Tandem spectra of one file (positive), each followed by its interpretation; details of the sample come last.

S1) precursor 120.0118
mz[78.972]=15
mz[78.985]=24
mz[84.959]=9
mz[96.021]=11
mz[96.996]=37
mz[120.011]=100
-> Ion formula probably C3H6NO2S+. A better scan would help confirm this. Eluted at 0.8 min.

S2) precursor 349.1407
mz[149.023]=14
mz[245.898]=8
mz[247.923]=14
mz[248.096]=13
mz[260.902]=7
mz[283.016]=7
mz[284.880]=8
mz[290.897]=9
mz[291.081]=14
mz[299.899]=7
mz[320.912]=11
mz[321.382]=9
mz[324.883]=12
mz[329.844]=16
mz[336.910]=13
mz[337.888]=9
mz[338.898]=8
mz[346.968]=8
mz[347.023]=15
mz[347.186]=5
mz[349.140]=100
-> Ion formula C20H22NaO4+; adduct and structure open. This ion alone may not settle the call. Eluted at 1.7 min.

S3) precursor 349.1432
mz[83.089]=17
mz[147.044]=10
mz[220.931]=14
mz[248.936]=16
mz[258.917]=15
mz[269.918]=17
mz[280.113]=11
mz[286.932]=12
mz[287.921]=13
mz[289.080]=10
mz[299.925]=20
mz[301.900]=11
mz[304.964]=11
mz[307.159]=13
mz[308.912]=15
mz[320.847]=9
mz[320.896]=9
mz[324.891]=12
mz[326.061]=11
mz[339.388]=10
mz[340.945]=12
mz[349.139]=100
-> Ion formula probably C20H22NaO4+. This ion alone may not settle the call. Some main peaks are unassigned, so the spectrum may be mixed. Eluted at 3.3 min.

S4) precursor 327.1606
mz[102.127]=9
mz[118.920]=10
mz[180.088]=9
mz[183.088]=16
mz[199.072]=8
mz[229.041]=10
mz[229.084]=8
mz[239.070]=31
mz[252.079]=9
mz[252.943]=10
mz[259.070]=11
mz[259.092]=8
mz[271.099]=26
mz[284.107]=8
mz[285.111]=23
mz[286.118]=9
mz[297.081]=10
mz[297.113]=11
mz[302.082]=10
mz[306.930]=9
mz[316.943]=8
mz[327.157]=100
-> Ion formula probably C20H23O4+. Eluted at 3.8 min.

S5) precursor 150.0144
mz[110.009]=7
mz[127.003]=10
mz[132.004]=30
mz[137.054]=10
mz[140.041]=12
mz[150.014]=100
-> Losses from the precursor: H2O to 132.004. Eluted at 4.0 min.

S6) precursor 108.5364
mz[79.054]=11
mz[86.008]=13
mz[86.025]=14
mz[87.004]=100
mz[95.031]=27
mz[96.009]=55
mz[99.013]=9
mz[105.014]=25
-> Unassigned. Eluted at 6.1 min.

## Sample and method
Sample origin: Citrus sinensis
Mass spectrometer: maXis 4G
Preparation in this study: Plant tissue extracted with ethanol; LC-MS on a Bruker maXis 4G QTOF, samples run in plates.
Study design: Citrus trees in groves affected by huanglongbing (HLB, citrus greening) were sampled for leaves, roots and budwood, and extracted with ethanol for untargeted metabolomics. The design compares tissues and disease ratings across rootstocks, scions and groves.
Hlb disease rating: 3
Genotype: rootstock: Swingle
Strain: Hamlin
Material: Budwood
Title: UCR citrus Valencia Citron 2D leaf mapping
